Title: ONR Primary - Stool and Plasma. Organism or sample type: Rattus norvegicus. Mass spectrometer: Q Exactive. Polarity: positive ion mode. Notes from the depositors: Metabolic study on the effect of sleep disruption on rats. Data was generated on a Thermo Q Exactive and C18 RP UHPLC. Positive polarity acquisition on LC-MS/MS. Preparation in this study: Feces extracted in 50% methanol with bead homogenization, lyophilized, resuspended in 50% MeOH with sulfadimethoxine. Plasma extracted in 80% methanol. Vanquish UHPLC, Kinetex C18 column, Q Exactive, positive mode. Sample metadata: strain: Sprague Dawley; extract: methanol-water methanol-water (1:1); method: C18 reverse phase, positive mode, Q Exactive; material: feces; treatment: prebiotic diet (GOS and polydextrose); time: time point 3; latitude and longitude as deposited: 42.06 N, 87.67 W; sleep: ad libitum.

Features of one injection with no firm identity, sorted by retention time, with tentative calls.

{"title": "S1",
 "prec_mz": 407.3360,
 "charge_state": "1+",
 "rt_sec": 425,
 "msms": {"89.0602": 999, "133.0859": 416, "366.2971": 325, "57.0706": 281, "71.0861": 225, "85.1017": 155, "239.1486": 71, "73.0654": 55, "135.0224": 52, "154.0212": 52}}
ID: Tentatively Laureth-5, CCCCCCCCCCCCOCCOCCOCCOCCOCCO or a related isomer (C22H46O6, [M+H]+). Likely class: Organooxygen compounds.
Annotated peaks: 57.0706 = C4H9+; 71.0861 = C5H11+; 73.0654 = C4H9O+; 85.1017 = C6H13+; 239.1486 = C10H23O6+
Candidates for C22H46O6 [M+H]+, with the chance of each: 0.68 Laureth-5, CCCCCCCCCCCCOCCOCCOCCOCCOCCO; 0.32 not listed

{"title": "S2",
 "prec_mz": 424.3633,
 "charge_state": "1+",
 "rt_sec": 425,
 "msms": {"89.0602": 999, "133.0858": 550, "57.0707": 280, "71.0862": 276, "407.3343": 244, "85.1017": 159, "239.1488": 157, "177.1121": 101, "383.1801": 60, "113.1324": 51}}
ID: Tentatively Laureth-5, CCCCCCCCCCCCOCCOCCOCCOCCOCCO or a related isomer (C22H46O6, [M+NH4]+). Likely class: Organooxygen compounds.
Annotated peaks: 57.0707 = C4H9+; 71.0862 = C5H11+; 85.1017 = C6H13+; 113.1324 = C8H17+; 239.1488 = C10H23O6+
Candidates for C22H46O6 [M+NH4]+, with the chance of each: 0.54 Laureth-5, CCCCCCCCCCCCOCCOCCOCCOCCOCCO; 0.07 CCCCCC(C)CCCCCOCCOCCOCCOCCOCCO; 0.06 CCCCCCCCC(C)CCOCCOCCOCCOCCOCCO; 0.03 CCCCCCC(C)CCCCOCCOCCOCCOCCOCCO; 0.30 not listed

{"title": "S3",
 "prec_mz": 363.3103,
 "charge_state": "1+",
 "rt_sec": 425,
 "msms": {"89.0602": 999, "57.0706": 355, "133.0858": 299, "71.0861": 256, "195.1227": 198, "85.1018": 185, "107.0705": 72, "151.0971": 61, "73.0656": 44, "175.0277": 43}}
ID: Tentatively 3,6,9,12-Tetraoxatetracosan-1-ol, CCCCCCCCCCCCOCCOCCOCCOCCO or a related isomer (C20H42O5, [M+H]+). Likely class: Organooxygen compounds.
Annotated peaks: 57.0706 = C4H9+; 71.0861 = C5H11+; 73.0656 = C4H9O+; 85.1018 = C6H13+; 107.0705 = C4H11O3+; 151.0971 = C6H15O4+; 195.1227 = C8H19O5+
Candidates for C20H42O5 [M+H]+, with the chance of each: 0.51 3,6,9,12-Tetraoxatetracosan-1-ol, CCCCCCCCCCCCOCCOCCOCCOCCO; 0.49 not listed

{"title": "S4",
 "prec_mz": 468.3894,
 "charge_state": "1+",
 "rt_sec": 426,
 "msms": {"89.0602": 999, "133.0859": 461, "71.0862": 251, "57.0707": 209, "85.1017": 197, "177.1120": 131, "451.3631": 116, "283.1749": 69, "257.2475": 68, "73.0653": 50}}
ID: Tentatively Hexaethylene glycol monododecyl ether, CCCCCCCCCCCCOCCOCCOCCOCCOCCOCCO or a related isomer (C24H50O7, [M+NH4]+). Likely class: Organooxygen compounds.
Annotated peaks: 57.0707 = C4H9+; 71.0862 = C5H11+; 73.0653 = C4H9O+; 85.1017 = C6H13+; 257.2475 = C16H33O2+; 283.1749 = C12H27O7+; 451.3631 = C24H51O7+ loss of NH3
Candidates for C24H50O7 [M+NH4]+, with the chance of each: 0.44 Hexaethylene glycol monododecyl ether, CCCCCCCCCCCCOCCOCCOCCOCCOCCOCCO; 0.56 not listed

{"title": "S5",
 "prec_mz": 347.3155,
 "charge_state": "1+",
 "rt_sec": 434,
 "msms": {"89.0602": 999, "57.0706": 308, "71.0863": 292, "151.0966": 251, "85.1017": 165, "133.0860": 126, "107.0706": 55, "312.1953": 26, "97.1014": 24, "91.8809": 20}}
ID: Tentatively 2-[2-(2-tetradecoxyethoxy)ethoxy]ethanol, CCCCCCCCCCCCCCOCCOCCOCCO or a related isomer (C20H42O4, [M+H]+). Likely class: Organooxygen compounds.
Annotated peaks: 57.0706 = C4H9+; 71.0863 = C5H11+; 85.1017 = C6H13+; 107.0706 = C4H11O3+; 151.0966 = C6H15O4+
Candidates for C20H42O4 [M+H]+, with the chance of each: 0.41 2-[2-(2-tetradecoxyethoxy)ethoxy]ethanol, CCCCCCCCCCCCCCOCCOCCOCCO; 0.59 not listed

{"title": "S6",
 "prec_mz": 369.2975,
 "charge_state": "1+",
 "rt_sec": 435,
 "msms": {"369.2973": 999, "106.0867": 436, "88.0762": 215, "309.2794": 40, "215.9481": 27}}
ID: Composition C20H42NaO4+; not identified further. This ion alone may not settle the call.

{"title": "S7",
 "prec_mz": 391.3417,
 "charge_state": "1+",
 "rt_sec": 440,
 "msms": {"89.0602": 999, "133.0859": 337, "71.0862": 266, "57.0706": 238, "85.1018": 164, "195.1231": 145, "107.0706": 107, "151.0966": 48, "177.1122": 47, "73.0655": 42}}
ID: Tentatively 2-[2-[2-(2-tetradecoxyethoxy)ethoxy]ethoxy]ethanol, CCCCCCCCCCCCCCOCCOCCOCCOCCO or a related isomer (C22H46O5, [M+H]+). Likely class: Organooxygen compounds.
Annotated peaks: 57.0706 = C4H9+; 71.0862 = C5H11+; 73.0655 = C4H9O+; 85.1018 = C6H13+; 107.0706 = C4H11O3+; 151.0966 = C6H15O4+; 195.1231 = C8H19O5+
Candidates for C22H46O5 [M+H]+, with the chance of each: 0.43 2-[2-[2-(2-tetradecoxyethoxy)ethoxy]ethoxy]ethanol, CCCCCCCCCCCCCCOCCOCCOCCOCCO; 0.57 not listed

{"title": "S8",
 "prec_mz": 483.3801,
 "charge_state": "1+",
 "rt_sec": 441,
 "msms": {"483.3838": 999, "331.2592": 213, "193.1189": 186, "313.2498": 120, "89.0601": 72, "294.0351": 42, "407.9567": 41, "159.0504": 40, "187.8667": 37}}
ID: By mass alone: 89.0601 C4H9O2+. Possible markers: 89.0601 (polyethylene glycol unit). Candidate ion formulas, none certain: C27H51N2O5+, score 0.19. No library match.

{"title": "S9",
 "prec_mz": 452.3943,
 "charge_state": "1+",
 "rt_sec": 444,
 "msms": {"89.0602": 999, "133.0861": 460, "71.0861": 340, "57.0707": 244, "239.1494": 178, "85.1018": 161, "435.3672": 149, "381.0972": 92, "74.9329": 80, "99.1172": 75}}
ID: Tentatively CCCCCCCCCCCCCCOCCOCCOCCOCCOCCO or a related isomer (C24H50O6, [M+NH4]+). Likely class: Organooxygen compounds.
Annotated peaks: 57.0707 = C4H9+; 71.0861 = C5H11+; 85.1018 = C6H13+; 99.1172 = C7H15+; 239.1494 = C10H23O6+; 435.3672 = C24H51O6+ loss of NH3
Candidates for C24H50O6 [M+NH4]+, with the chance of each: 0.44 CCCCCCCCCCCCCCOCCOCCOCCOCCOCCO; 0.56 not listed

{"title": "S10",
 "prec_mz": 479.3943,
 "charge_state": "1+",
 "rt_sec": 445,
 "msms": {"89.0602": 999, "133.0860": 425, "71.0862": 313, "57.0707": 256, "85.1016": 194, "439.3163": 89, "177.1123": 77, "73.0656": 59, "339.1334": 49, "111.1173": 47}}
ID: Tentatively 3,6,9,12,15,18-Hexaoxadotriacontan-1-ol, CCCCCCCCCCCCCCOCCOCCOCCOCCOCCOCCO or a related isomer (C26H54O7, [M+H]+). Likely class: Organooxygen compounds.
Annotated peaks: 57.0707 = C4H9+; 71.0862 = C5H11+; 73.0656 = C4H9O+; 85.1016 = C6H13+; 111.1173 = C8H15+
Candidates for C26H54O7 [M+H]+, with the chance of each: 0.67 3,6,9,12,15,18-Hexaoxadotriacontan-1-ol, CCCCCCCCCCCCCCOCCOCCOCCOCCOCCOCCO; 0.33 not listed

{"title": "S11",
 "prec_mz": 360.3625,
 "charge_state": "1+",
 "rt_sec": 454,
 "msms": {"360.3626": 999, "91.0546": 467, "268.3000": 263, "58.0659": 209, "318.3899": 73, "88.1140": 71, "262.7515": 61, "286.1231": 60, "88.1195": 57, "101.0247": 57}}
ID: Likely formula C25H46N ([M]+, ion C25H46N+). This scan alone may not settle the call.
Annotated peaks: 58.0659 = C3H8N+; 91.0546 = C7H7+; 268.3000 = C18H38N+ loss of C7H8; 360.3626 = C25H46N+ precursor
Candidates for C25H46N [M]+, with the chance of each: 0.40 (4-ethylphenyl)methyl-dimethyl-tetradecylazanium, CCCCCCCCCCCCCC[N+](C)(C)Cc1ccc(CC)cc1; 0.11 Cetalkonium, CCCCCCCCCCCCCCCC[N+](C)(C)Cc1ccccc1; 0.49 not listed

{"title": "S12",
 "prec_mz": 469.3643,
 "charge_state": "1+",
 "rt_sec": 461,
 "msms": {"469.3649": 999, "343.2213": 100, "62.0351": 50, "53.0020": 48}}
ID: Tentative composition C29H50NaO3+. This ion alone may not settle the call.

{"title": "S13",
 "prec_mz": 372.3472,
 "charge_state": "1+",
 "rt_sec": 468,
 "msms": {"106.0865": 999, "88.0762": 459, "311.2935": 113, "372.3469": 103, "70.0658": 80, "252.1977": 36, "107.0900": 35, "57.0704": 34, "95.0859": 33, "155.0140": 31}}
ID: Likely N,N-bis(2-hydroxyethyl)octadecanamide, CCCCCCCCCCCCCCCCCC(=O)N(CCO)CCO or a close isomer (C22H45NO3, [M+H]+).
Annotated peaks: 70.0658 = C4H8N+; 88.0762 = C4H10NO+; 106.0865 = C4H12NO2+; 372.3469 = C22H46NO3+ precursor
Candidates for C22H45NO3 [M+H]+, with the chance of each: 0.77 N,N-bis(2-hydroxyethyl)octadecanamide, CCCCCCCCCCCCCCCCCC(=O)N(CCO)CCO; 0.23 not listed

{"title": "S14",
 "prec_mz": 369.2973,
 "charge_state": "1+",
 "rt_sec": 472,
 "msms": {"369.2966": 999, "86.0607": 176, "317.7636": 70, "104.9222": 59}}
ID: Composition C20H42NaO4+; not identified further. This ion alone may not settle the call.

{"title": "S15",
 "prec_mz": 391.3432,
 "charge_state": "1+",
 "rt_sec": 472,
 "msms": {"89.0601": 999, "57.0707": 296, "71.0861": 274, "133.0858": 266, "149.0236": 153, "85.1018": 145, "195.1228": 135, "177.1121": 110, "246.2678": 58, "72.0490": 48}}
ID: Tentatively 2-[2-[2-(2-tetradecoxyethoxy)ethoxy]ethoxy]ethanol, CCCCCCCCCCCCCCOCCOCCOCCOCCO or a related isomer (C22H46O5, [M+H]+). Likely class: Organooxygen compounds.
Annotated peaks: 57.0707 = C4H9+; 71.0861 = C5H11+; 85.1018 = C6H13+; 195.1228 = C8H19O5+
Candidates for C22H46O5 [M+H]+, with the chance of each: 0.38 2-[2-[2-(2-tetradecoxyethoxy)ethoxy]ethoxy]ethanol, CCCCCCCCCCCCCCOCCOCCOCCOCCO; 0.62 not listed
